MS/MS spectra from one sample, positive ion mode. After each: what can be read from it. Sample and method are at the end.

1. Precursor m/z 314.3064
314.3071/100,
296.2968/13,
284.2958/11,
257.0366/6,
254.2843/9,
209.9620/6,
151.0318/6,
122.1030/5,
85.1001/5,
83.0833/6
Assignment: Precursor loses C2H4O2 to 254.2843. No formula scored well. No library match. Observed at 7.9 min.

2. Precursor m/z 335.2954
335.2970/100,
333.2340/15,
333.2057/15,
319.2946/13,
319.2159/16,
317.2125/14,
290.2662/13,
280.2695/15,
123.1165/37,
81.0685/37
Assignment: By mass alone: 123.1165 C9H15+. No formula scored well. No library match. Observed at 7.9 min.

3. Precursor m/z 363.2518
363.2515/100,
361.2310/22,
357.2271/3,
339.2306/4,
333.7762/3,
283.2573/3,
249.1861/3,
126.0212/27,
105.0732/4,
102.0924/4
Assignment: Ion formula probably C22H35O4+. A better scan would help confirm this. Observed at 7.9 min.

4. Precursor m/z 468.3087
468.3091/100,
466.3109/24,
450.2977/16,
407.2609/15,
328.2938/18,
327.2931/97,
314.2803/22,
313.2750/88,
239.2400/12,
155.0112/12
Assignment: Composition C22H47NO7P+; not identified further. Observed at 7.9 min.

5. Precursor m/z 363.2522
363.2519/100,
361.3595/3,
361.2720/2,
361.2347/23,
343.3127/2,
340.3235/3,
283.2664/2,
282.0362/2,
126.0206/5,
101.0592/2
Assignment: Ion formula probably C22H35O4+. A better scan would help confirm this. Observed at 7.9 min.

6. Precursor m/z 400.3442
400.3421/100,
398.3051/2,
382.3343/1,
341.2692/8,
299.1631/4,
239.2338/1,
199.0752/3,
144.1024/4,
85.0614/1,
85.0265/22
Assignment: Precursor loses C3H9N to 341.2692. Composition C23H46NO4+; not identified further. A better scan would help confirm this. Observed at 8.0 min.

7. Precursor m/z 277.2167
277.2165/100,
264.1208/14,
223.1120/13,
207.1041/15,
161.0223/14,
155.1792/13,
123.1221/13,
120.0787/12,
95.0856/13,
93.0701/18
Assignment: Fragments: 155.1792 C11H23+, 95.0856 C7H11+, 93.0701 C7H9+. Composition C18H29O2+; not identified further. Some main peaks are unassigned, so the spectrum may be mixed. Observed at 8.0 min.

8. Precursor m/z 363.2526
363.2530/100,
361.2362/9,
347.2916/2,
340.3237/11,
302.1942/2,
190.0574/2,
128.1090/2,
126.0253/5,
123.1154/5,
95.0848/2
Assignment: Ion formula probably C22H35O4+. A better scan would help confirm this. Observed at 8.0 min.

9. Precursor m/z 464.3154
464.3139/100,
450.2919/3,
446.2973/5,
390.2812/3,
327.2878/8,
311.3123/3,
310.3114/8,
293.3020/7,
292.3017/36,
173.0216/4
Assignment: Composition C23H47NO6P+; not identified further. A better scan would help confirm this. Observed at 8.0 min.

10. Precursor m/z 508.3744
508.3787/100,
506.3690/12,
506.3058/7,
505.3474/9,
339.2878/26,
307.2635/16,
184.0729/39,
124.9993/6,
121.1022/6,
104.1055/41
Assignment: No formula scored well. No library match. Observed at 8.1 min.

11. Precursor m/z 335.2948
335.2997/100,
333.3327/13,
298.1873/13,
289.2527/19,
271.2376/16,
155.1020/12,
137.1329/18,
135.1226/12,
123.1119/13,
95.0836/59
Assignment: No formula scored well. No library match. Observed at 8.1 min.

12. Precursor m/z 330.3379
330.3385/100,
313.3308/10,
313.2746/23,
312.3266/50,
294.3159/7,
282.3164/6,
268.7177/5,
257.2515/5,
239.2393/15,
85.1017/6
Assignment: Precursor loses H2O to 312.3266, 2 H2O to 294.3159. No formula scored well. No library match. Observed at 8.1 min.

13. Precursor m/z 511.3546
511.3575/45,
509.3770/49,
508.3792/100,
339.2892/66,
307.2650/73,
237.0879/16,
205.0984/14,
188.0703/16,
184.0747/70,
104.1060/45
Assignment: By mass alone: 104.1060 C5H14NO+. No formula scored well. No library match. Observed at 8.1 min.

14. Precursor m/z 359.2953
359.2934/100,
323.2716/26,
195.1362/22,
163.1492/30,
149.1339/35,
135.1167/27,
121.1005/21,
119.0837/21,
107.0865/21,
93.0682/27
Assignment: Precursor loses 2 H2O to 323.2716. Main product ions: 323.2716 C24H35+, 135.1167 C10H15+, 121.1005 C9H13+. Composition C24H39O2+; not identified further. Observed at 8.1 min.

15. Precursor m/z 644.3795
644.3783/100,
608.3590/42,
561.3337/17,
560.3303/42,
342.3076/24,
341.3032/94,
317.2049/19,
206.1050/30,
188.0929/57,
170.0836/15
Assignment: C29H59NO12P+; most likely C29H58NO12P as [M+H]+. No structure assigned. Likely class: Glycerophospholipids. (p = 0.90). Observed at 8.1 min.
Ranked candidates for C29H58NO12P [M+H]+: CCCCCCCCCCCCCCCCCC(=O)OCC(O)COP(=O)(O)OCCNCC1(O)OCC(O)C(O)C1O (0.32); CCCCCCCCCCCCCCCCCC(=O)OC(CO)COP(=O)(O)OCCNCC1(O)OCC(O)C(O)C1O (0.17); not listed (0.51)

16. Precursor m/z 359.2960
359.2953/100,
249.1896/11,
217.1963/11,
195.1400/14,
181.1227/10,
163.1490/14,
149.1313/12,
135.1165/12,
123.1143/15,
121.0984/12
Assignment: Fragment formulas: 149.1313 C11H17+, 135.1165 C10H15+. Ion formula probably C24H39O2+. Observed at 8.1 min.

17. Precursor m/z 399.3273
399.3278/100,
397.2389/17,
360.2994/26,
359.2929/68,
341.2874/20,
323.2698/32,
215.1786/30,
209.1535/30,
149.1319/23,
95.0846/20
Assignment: By mass alone: 149.1319 C11H17+, 95.0846 C7H11+. No formula scored well. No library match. Observed at 8.2 min.

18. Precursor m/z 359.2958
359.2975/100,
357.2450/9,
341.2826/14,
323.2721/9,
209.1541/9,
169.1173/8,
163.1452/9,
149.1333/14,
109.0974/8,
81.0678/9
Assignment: Precursor loses H2O to 341.2826, 2 H2O to 323.2721. No formula scored well. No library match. Observed at 8.2 min.

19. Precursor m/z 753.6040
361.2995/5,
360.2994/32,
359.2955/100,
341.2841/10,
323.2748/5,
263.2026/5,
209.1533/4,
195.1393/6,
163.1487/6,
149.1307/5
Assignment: Ion formula probably C48H81O6+. A better scan would help confirm this. Observed at 8.2 min.

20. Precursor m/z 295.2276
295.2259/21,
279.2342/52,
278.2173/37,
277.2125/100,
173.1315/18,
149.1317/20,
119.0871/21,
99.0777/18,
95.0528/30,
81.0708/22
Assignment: Ion formula probably C18H31O3+. Some main peaks are unassigned, so the spectrum may be mixed. Observed at 8.2 min.

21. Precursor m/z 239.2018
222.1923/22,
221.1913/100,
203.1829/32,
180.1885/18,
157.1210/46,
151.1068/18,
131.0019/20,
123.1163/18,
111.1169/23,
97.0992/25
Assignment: Ion formula probably C15H27O2+. A better scan would help confirm this. Observed at 8.2 min.

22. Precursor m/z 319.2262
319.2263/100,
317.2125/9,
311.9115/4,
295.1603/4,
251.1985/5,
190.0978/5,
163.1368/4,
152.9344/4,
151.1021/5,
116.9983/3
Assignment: Ion formula probably C20H31O3+. A better scan would help confirm this. Observed at 8.2 min.

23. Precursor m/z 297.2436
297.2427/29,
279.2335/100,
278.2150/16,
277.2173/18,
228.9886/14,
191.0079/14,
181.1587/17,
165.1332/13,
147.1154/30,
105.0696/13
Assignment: Fragments: 181.1587 C12H21O+, 147.1154 C11H15+, 105.0696 C8H9+. Ion formula probably C18H33O3+. Observed at 8.2 min.

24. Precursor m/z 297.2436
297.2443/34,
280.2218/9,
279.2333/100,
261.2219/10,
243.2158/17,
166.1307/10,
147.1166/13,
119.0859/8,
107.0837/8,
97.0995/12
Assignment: Precursor loses 2 H2O to 261.2219. Fragment formulas: 147.1166 C11H15+, 119.0859 C9H11+. Composition C18H33O3+; not identified further. Observed at 8.3 min.

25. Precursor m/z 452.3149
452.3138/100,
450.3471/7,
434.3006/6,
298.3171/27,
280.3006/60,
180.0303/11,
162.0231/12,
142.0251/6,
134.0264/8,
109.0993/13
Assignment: Peaks explained: 434.3006 C22H45NO5P+, 142.0251 C2H9NO4P+. Ion formula probably C22H47NO6P+. Observed at 8.3 min.

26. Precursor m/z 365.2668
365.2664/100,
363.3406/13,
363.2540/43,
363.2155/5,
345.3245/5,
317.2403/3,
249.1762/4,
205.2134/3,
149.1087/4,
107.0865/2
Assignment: Ion formula probably C20H38NaO4+. This ion alone may not settle the call. Observed at 8.3 min.

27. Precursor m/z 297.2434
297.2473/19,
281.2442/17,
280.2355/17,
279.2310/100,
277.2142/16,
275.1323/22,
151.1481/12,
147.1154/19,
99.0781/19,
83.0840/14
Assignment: Precursor loses H2O to 279.2310. Fragments: 279.2310 C18H31O2+, 151.1481 C11H19+, 147.1154 C11H15+. Composition C18H33O3+; not identified further. Observed at 8.3 min.

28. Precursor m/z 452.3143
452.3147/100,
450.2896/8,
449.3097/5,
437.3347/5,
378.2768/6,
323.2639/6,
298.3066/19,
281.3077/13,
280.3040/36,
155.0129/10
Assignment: No formula scored well. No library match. Observed at 8.3 min.

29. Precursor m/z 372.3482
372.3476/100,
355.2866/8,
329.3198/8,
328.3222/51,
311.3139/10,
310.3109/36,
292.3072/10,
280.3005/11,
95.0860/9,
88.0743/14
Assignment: Ion formula probably C22H46NO3+. Observed at 8.3 min.

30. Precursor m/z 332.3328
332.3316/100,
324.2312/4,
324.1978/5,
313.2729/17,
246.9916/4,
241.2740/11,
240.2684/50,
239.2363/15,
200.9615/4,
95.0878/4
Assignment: [M]+ of C23H42N; a weak lead is Benzyl-dimethyl-tetradecylammonium, CCCCCCCCCCCCCC[N+](C)(C)Cc1ccccc1 or something close to it. Likely class: Benzene and substituted derivatives. A better scan would help confirm this. (p = 0.54). Observed at 8.3 min.
Ranked candidates: Benzyl-dimethyl-tetradecylammonium, CCCCCCCCCCCCCC[N+](C)(C)Cc1ccccc1 as [M]+ (0.54); N-benzylhexadecan-1-amine, CCCCCCCCCCCCCCCCNCc1ccccc1 as [M+H]+ (0.03); not listed (0.43)

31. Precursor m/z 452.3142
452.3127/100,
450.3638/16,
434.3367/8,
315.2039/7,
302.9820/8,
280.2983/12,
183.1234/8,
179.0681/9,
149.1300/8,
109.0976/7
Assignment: Ion formula probably C22H47NO6P+. A better scan would help confirm this. Observed at 8.3 min.

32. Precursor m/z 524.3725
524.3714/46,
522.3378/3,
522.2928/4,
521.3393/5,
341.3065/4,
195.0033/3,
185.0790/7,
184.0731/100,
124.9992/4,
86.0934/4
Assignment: Composition C26H55NO7P+; not identified further. Likely class: Glycerophospholipids. A better scan would help confirm this. (p = 0.98). Observed at 8.3 min.

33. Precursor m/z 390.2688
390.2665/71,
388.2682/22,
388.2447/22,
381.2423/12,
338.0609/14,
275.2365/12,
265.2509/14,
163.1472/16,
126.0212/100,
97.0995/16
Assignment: Fragments: 275.2365 C19H31O+, 265.2509 C18H33O+, 163.1472 C12H19+, 126.0212 C2H8NO3S+. A weak lead: FA 18:1 amide of taurine, C20H39NO4S, [M+H]+. Observed at 8.3 min.

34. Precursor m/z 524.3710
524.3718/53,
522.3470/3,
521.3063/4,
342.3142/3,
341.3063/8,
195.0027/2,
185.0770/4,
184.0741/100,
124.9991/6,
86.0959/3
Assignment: Composition C26H55NO7P+; not identified further. Likely class: Glycerophospholipids. A better scan would help confirm this. (p = 0.98). Observed at 8.3 min.

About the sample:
Organism: Mus musculus
Acquired on: maXis
Preparation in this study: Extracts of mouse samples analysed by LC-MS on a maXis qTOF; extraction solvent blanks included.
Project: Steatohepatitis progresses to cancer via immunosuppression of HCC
Keywords: HCC, NAFLD, NASH
Accession: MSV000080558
